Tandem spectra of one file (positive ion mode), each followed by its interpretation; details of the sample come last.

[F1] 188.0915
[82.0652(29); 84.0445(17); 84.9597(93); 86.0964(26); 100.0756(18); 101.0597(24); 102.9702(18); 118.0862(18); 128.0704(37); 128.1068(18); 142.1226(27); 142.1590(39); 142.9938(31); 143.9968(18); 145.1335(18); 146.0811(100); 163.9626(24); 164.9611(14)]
Ion formula probably C8H14NO4+. Retention 233 s.

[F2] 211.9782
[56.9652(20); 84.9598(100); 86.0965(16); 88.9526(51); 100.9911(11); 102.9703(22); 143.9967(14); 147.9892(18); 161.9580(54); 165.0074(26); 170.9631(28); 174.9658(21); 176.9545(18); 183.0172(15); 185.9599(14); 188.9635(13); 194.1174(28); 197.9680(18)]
Not annotated. Retention 268 s.

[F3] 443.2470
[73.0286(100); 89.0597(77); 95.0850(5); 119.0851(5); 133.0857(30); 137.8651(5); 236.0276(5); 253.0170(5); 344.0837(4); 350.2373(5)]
Ion C19H39O11+, likely [M+H]+ of C19H38O11; structure open. (p = 0.75). Retention 198 s.
Peaks:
m/z 73.0286 C3H5O2+
m/z 89.0597 C4H9O2+
m/z 95.0850 C7H11+
m/z 119.0851 C9H11+
m/z 133.0857 C6H13O3+
Chance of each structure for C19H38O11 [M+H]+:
O=COCCOCCOCCOCCOCCOCCOCCOCCOCCO (in silico), p=0.17
O=C(O)CCOCCOCCOCCOCCOCCOCCOCCOCCO, p=0.05
none of these, p=0.78

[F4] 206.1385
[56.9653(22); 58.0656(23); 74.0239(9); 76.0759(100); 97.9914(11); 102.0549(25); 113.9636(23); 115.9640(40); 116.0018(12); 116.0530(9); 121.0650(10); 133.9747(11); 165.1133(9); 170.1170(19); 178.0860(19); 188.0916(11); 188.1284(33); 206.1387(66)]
Likely Dexpanthenol, CC(C)(CO)C(O)C(=O)NCCCO or a close isomer (C9H19NO4, [M+H]+). Likely class: Fatty Acyls. (p = 0.82). Retention 423 s.
Peaks:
m/z 58.0656 C3H8N+
m/z 74.0239 C2H4NO2+
m/z 76.0759 C3H10NO+
m/z 102.0549 C4H8NO2+
m/z 121.0650 C8H9O+ (CH11NO3 lost)
m/z 170.1170 C9H16NO2+ (2 H2O lost)
m/z 188.1284 C9H18NO3+ (H2O lost)
m/z 206.1387 precursor
Chance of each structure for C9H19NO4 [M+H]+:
Dexpanthenol, CC(C)(CO)C(O)C(=O)NCCCO, p=0.49
2,4-dihydroxy-N-(3-hydroxypropyl)-2,3-dimethylbutanamide, CC(CO)C(C)(O)C(=O)NCCCO, p=0.03
none of these, p=0.48

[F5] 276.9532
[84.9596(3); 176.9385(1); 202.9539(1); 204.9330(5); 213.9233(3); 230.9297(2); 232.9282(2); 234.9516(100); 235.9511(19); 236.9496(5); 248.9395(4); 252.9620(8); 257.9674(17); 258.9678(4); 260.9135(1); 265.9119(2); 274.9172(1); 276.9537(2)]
Reads as inorganic or metal-containing ion. (p = 0.80). Retention 204 s.

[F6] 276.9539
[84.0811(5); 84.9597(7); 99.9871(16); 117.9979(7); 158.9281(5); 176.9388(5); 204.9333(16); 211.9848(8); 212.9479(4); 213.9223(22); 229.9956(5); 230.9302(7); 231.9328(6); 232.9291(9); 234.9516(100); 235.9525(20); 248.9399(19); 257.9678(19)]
Reads as inorganic or metal-containing ion. (p = 0.80). Retention 331 s.

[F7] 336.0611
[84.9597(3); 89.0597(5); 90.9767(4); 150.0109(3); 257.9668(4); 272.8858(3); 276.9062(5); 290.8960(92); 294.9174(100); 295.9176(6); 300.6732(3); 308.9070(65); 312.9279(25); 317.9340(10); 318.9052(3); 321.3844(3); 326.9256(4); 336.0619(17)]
Reads as inorganic or metal-containing ion. (p = 0.80). Retention 218 s.

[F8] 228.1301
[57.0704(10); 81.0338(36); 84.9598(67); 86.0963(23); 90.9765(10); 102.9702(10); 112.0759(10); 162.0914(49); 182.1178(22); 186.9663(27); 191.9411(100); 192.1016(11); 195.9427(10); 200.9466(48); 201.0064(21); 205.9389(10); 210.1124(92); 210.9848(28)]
Fragments with one fitting formula: 86.0963 C5H12N+. Retention 246 s.

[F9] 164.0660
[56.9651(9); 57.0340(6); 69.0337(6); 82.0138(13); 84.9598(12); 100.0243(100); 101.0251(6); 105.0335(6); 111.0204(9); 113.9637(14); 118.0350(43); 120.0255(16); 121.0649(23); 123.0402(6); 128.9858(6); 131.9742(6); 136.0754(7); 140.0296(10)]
Unknown. Retention 350 s.

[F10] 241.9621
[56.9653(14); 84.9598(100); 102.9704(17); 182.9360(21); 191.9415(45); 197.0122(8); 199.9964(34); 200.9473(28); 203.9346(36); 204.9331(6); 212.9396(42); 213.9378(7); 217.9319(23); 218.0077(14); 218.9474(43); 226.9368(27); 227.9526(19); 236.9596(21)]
Reads as inorganic or metal-containing ion. (p = 0.80). Retention 234 s.

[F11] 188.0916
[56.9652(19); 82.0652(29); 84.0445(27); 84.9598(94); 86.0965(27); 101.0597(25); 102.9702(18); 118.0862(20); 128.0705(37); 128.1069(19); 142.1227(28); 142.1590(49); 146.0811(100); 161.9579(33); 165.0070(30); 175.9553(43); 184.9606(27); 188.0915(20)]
Ion formula probably C8H14NO4+. Much of the strong signal is not assigned to this ion. Retention 98 s.

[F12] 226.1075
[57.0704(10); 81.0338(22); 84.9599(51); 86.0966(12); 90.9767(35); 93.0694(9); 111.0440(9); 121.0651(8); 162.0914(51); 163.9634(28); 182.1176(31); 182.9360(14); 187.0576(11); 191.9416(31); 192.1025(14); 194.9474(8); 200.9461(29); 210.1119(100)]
Ion formula probably C11H16NO4+. Retention 347 s.

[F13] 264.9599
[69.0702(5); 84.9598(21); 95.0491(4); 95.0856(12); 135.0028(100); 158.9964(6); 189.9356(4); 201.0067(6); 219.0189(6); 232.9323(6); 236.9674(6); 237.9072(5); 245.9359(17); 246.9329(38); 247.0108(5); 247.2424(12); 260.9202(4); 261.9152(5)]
No annotation. Retention 86 s.

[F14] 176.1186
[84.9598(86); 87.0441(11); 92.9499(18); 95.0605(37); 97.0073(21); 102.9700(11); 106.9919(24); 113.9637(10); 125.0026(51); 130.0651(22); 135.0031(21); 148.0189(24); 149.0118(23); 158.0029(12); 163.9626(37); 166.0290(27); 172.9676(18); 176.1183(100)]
Ion formula probably C10H14N3+. Much of the strong signal is not assigned to this ion. Retention 375 s.

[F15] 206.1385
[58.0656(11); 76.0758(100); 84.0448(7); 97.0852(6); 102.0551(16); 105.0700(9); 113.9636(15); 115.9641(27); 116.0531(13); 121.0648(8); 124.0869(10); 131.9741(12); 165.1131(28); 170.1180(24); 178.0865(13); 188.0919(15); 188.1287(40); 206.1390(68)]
Likely Dexpanthenol, CC(C)(CO)C(O)C(=O)NCCCO or a close isomer (C9H19NO4, [M+H]+). Likely class: Fatty Acyls. (p = 0.82). Retention 470 s.
Peaks:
m/z 58.0656 C3H8N+
m/z 76.0758 C3H10NO+
m/z 84.0448 C4H6NO+
m/z 102.0551 C4H8NO2+
m/z 105.0700 C8H9+
m/z 121.0648 C8H9O+ (CH11NO3 lost)
m/z 170.1180 C9H16NO2+ (2 H2O lost)
m/z 188.1287 C9H18NO3+ (H2O lost)
m/z 206.1390 precursor
Chance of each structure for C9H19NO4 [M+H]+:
Dexpanthenol, CC(C)(CO)C(O)C(=O)NCCCO, p=0.49
2,4-dihydroxy-N-(3-hydroxypropyl)-2,3-dimethylbutanamide, CC(CO)C(C)(O)C(=O)NCCCO, p=0.03
none of these, p=0.48

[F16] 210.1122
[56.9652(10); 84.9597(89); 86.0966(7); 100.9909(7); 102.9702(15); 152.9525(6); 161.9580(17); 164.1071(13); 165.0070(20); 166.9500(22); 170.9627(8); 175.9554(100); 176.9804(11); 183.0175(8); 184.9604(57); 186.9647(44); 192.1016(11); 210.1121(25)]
Ion formula probably C11H16NO3+. Much of the strong signal is not assigned to this ion. Retention 221 s.

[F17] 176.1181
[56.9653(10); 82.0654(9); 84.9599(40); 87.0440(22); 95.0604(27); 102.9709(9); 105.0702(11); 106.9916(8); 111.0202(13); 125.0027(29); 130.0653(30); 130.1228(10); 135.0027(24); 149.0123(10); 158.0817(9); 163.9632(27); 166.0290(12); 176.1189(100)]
Ion formula probably C10H14N3+. Retention 407 s.

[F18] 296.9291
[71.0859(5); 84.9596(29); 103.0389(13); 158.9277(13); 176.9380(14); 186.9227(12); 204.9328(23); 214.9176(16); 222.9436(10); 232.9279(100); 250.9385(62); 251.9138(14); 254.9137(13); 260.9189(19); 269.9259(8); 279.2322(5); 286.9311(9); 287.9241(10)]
Reads as inorganic or metal-containing ion. (p = 0.80). Retention 31 s.

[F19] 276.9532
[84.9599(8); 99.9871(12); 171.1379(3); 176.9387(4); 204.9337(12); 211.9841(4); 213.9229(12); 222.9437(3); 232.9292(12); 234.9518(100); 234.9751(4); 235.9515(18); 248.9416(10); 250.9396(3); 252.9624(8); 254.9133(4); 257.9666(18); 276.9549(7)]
Reads as inorganic or metal-containing ion. (p = 0.80). Retention 301 s.

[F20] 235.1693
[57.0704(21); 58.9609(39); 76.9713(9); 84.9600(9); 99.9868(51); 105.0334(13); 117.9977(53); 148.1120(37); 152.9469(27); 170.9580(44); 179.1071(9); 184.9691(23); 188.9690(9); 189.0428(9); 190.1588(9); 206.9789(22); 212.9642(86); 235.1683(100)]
Ion formula probably C15H23O2+. Possibly formed in the source. Much of the strong signal is not assigned to this ion. Retention 351 s.

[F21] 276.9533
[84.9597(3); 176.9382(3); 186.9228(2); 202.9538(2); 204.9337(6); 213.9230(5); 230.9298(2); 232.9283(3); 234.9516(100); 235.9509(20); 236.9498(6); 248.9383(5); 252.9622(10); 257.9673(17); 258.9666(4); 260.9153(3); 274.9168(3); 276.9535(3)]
Reads as inorganic or metal-containing ion. (p = 0.80). Retention 236 s.

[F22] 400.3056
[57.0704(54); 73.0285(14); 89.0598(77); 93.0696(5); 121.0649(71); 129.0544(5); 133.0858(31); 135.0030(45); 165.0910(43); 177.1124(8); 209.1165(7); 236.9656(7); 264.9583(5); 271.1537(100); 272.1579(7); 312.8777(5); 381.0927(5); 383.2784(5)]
[M+NH4]+ of C22H38O5, probably Triton X-45(n=4), CC(C)(C)CC(C)(C)c1ccc(OCCOCCOCCOCCO)cc1. Likely class: Benzene and substituted derivatives. (p = 0.77). Retention 381 s.
Peaks:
m/z 57.0704 C4H9+
m/z 73.0285 C3H5O2+
m/z 93.0696 C7H9+
m/z 121.0649 C8H9O+
m/z 129.0544 C6H9O3+
m/z 165.0910 C10H13O2+
m/z 209.1165 C12H17O3+
m/z 271.1537 C14H23O5+
m/z 383.2784 C22H39O5+ (NH3 lost)
Chance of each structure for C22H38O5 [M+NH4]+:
Triton X-45(n=4), CC(C)(C)CC(C)(C)c1ccc(OCCOCCOCCOCCO)cc1, p=0.77
none of these, p=0.23

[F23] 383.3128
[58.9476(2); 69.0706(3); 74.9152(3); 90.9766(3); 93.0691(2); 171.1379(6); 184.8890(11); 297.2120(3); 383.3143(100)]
Ion formula probably C23H43O4+. This scan alone may not settle the call. Retention 488 s.

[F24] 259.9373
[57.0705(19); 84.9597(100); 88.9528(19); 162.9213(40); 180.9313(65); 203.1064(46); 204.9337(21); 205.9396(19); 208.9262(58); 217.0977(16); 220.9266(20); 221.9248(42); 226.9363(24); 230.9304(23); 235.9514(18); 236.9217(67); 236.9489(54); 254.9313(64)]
Reads as inorganic or metal-containing ion. (p = 0.80). Retention 356 s.

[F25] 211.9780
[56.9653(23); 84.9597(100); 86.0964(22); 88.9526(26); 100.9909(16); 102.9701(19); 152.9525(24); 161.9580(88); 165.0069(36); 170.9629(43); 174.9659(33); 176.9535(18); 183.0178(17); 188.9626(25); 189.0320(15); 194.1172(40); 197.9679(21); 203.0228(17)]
No confident match or formula. Retention 200 s.

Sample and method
Mass spectrometer: Q Exactive
Study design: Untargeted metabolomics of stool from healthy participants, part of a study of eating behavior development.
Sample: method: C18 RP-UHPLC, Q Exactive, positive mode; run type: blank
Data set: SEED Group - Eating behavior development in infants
Keywords: Metabolomics
